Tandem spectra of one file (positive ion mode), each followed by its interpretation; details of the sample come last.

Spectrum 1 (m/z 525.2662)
525.2606 (23, precursor), 523.2607 (4), 522.2758 (4), 379.2130 (4), 341.2203 (7), 314.1743 (21), 249.0981 (5), 245.1311 (13), 244.1630 (6, C11H22N3O3+), 244.1289 (100, C10H18N3O4+), 243.1293 (5, C6H19N4O6+), 230.1149 (6), 227.1038 (9), 226.1483 (4), 226.1235 (5, C15H16NO+), 219.0724 (5, C6H11N4O5+), 218.1103 (4), 217.1178 (16), 215.1373 (9), 211.1424 (5), 201.1273 (5, C14H17O+), 173.0904 (5), 147.0760 (8, C5H11N2O3+), 130.0496 (5, C5H8NO3+), 129.1030 (5, C6H13N2O+), 116.0707 (5, C5H10NO2+), 101.0684 (4), 86.0979 (5, C5H12N+)
What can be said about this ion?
Likely formula C23H36N6O8 ([M+H]+, ion C23H37N6O8+). Likely class: Polypeptides. A better scan would help confirm this. Eluted at 146 s.

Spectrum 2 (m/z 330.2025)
330.2032 (100, precursor), 328.2251 (32), 244.1650 (35, C11H22N3O3+ loss of C4H6O2), 229.1589 (13), 217.1210 (14, C14H17O2+), 215.1211 (12), 213.1572 (18, C11H21N2O2+), 213.1229 (28, C10H17N2O3+), 212.1447 (13), 211.1442 (15, C11H19N2O2+), 203.0849 (27), 201.1257 (77), 199.1423 (17, C10H19N2O2+), 195.1106 (24, C10H15N2O2+), 185.1646 (16, C10H21N2O+), 185.1269 (17, C9H17N2O2+), 175.0905 (43), 173.1286 (55, C8H17N2O2+), 173.0920 (16, C7H13N2O3+), 171.1087 (12), 146.0584 (11, C9H8NO+), 128.1102 (39), 128.0864 (14), 120.0834 (15), 118.0872 (20, C5H12NO2+), 106.0509 (11, C3H8NO3+), 104.0568 (28), 86.0984 (25)
Identity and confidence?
Tentative composition C15H28N3O5+. A better scan would help confirm this. Eluted at 147 s.

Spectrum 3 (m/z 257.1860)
257.1870 (66, precursor), 242.0636 (9), 239.0976 (7), 236.1293 (5), 231.1145 (4), 228.1018 (6), 212.0788 (3), 211.1359 (9), 203.1031 (5), 199.1460 (6, C10H19N2O2+ loss of C3H6O), 174.0905 (8), 173.1300 (7, C8H17N2O2+ loss of C5H8O), 145.1060 (16), 144.1030 (100, C7H14NO2+), 144.0511 (11), 98.0981 (14, C6H12N+), 98.0749 (7), 86.0958 (9, C5H12N+), 84.0465 (5)
What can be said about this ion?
Tentative composition C13H25N2O3+. Eluted at 149 s.
Chance of each structure for C13H24N2O3 [M+H]+: 1-(2-amino-3-methylpentanoyl)azepane-2-carboxylic acid, CCC(C)C(N)C(=O)N1CCCCCC1C(=O)O 34% | other 66%

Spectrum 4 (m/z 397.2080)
397.2063 (59), 379.1968 (28, C18H27N4O5+ loss of H2O), 352.2083 (16), 351.2021 (81, C17H27N4O4+ loss of CH2O2), 286.1736 (6, C13H24N3O4+), 285.1976 (4), 284.1979 (26, C14H26N3O3+), 267.1165 (5), 266.1135 (39, C12H16N3O4+), 244.1293 (6, C10H18N3O4+), 238.1151 (3), 230.1573 (9), 229.1538 (100, C11H21N2O3+), 215.1380 (7, C10H19N2O3+), 211.1441 (7, C11H19N2O2+), 201.1237 (12, C9H17N2O3+), 185.1283 (12, C9H17N2O2+), 183.1475 (23, C10H19N2O+), 183.0781 (3), 171.1134 (9, C8H15N2O2+), 127.0862 (3), 116.0708 (10, C5H10NO2+), 110.0707 (4, C5H8N3+), 86.0962 (4, C5H12N+)
Annotation?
Likely formula C18H28N4O6 ([M+H]+, ion C18H29N4O6+). Eluted at 151 s.
Chance of each structure for C18H28N4O6 [M+H]+: CCC(C)C(NC(=O)C1CCCN1C(=O)CNC(=O)C1CCC(=O)N1)C(=O)O (in silico) 6% | CC(C)CC(NC(=O)C1CCCN1C(=O)CNC(=O)C1CCC(=O)N1)C(=O)O (in silico) 4% | other 90%

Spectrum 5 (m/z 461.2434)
358.2181 (4), 331.1552 (3), 316.1828 (8), 263.1433 (9), 251.1458 (6), 247.1232 (4), 233.0943 (6), 230.1566 (11), 229.1547 (100, C11H21N2O3+), 223.1613 (4), 217.1326 (7, C13H17N2O+), 215.1386 (14, C10H19N2O3+), 213.1647 (5), 205.0927 (5, C6H13N4O4+), 183.1496 (9, C10H19N2O+), 157.0968 (5, C7H13N2O2+), 148.0650 (5), 120.0819 (3), 86.0985 (4)
Which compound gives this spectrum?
Likely formula C20H36N4O6S ([M+H]+, ion C20H37N4O6S+). A better scan would help confirm this. Eluted at 157 s.
Chance of each structure for C20H36N4O6S [M+H]+: CCC(C)C(NC(=O)C1CCCN1C(=O)C(CCSC)NC(=O)C(N)C(C)O)C(=O)O (in silico) 9% | CSCCC(NC(=O)C(N)C(C)O)C(=O)N1CCCC1C(=O)NC(CC(C)C)C(=O)O (in silico) 4% | other 87%

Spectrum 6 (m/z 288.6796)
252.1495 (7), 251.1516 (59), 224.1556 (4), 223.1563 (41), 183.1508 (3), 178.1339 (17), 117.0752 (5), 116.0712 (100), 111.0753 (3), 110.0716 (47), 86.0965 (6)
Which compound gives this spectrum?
Small ions: 86.0965 C5H12N+. Eluted at 157 s.

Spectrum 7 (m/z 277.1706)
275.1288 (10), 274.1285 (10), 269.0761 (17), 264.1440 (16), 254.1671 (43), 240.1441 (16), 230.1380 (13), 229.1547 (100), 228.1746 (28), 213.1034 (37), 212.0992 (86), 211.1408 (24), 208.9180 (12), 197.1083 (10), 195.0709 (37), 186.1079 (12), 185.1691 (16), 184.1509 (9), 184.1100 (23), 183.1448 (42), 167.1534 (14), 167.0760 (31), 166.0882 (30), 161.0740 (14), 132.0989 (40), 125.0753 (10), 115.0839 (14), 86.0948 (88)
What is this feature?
Precursor loses C3H9NO2 to 186.1079. Small ions: 86.0948 C5H12N+. Often a marker: 86.0948 (leucine or isoleucine immonium); isomers are possible. Eluted at 164 s.

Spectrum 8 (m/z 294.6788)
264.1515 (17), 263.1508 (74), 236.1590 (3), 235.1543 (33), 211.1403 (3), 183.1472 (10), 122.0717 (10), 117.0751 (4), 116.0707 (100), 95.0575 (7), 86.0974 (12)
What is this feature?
Small ions: 86.0974 C5H12N+. Eluted at 169 s.

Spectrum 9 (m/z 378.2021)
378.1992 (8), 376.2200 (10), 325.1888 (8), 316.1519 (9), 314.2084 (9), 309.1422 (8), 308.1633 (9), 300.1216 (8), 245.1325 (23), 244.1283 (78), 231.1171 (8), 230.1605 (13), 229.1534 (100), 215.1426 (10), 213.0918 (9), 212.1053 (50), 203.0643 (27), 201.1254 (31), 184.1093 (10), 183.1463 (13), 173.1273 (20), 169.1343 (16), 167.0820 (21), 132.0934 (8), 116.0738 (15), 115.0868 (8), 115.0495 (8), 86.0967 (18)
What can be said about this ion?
Small ions: 115.0868 C5H11N2O+, 86.0967 C5H12N+. Often a marker: 86.0967 (leucine or isoleucine immonium); isomers are possible. Eluted at 171 s.

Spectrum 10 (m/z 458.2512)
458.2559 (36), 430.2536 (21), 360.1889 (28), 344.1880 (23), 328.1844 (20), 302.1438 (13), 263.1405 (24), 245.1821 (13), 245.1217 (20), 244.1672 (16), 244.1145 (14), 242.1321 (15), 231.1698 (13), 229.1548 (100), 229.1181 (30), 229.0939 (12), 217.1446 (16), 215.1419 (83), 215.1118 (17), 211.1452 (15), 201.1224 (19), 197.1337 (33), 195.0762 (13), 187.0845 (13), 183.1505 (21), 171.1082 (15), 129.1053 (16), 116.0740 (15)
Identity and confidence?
Precursor loses CO to 430.2536. Eluted at 174 s.

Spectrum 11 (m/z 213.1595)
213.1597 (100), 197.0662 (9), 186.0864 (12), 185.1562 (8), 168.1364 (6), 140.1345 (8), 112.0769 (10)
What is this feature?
Composition C11H21N2O2+; not identified further. A better scan would help confirm this. Eluted at 179 s.

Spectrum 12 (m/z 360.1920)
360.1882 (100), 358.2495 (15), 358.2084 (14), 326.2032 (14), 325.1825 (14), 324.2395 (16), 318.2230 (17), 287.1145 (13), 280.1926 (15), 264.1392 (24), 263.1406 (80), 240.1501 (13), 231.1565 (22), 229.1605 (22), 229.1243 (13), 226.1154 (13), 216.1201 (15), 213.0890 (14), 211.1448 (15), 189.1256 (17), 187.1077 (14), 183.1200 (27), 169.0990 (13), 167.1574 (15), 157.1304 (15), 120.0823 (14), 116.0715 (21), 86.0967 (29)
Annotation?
Precursor loses H2S to 326.2032. Small ions: 116.0715 C5H10NO2+, 86.0967 C5H12N+. Often a marker: 86.0967 (leucine or isoleucine immonium); isomers are possible. Eluted at 182 s.

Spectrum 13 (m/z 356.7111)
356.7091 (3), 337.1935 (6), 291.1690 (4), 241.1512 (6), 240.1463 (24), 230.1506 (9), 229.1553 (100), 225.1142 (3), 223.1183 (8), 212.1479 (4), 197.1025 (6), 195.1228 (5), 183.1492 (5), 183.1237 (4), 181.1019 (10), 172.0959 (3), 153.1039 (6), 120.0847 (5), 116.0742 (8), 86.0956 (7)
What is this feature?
Small ions: 153.1039 C8H13N2O+, 86.0956 C5H12N+. Eluted at 184 s.

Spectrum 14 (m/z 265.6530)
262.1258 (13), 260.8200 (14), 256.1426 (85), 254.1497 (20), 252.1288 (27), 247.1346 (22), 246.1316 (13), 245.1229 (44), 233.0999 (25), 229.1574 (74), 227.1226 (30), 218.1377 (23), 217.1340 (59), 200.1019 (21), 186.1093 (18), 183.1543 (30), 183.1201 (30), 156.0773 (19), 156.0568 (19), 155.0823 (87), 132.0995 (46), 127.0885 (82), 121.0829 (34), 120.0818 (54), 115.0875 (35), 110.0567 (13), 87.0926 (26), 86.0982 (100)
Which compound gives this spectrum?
Unknown. Eluted at 189 s.

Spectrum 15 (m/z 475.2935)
475.2914 (58, precursor), 473.2782 (23), 473.2086 (4), 376.2227 (4), 360.2236 (4, C20H30N3O3+), 358.2109 (3), 344.1523 (3), 328.2113 (3), 279.1706 (5), 263.1393 (12, C14H19N2O3+), 247.1417 (3), 246.1377 (4), 245.1809 (4), 245.1273 (7, C14H17N2O2+), 230.1600 (11), 229.1560 (100), 219.1442 (8, C8H19N4O3+), 217.1357 (11, C13H17N2O+), 217.1105 (3), 211.1444 (7, C11H19N2O2+), 201.1210 (7, C9H17N2O3+), 199.0866 (7, C12H11N2O+), 197.1315 (5, C15H17+), 183.1516 (18), 169.1313 (4, C9H17N2O+), 166.0607 (5, C7H8N3O2+), 116.0690 (3), 86.0977 (4, C5H12N+)
Which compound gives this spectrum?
Tentative composition C25H39N4O5+. This spectrum alone may not be enough to confirm it. Eluted at 189 s.

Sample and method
Organism: Staphylococcus epidermidis
Acquired on: maXis
Study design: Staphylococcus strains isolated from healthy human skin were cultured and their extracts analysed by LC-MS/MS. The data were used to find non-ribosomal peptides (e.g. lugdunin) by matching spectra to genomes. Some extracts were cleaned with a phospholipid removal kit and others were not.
Run details: extract: methanol; setting: healthy human skin isolate; material: bacterial culture supernatant extract; medium: Tryptic Soy Broth
Data set: Staphylococcus healthy skin isolates
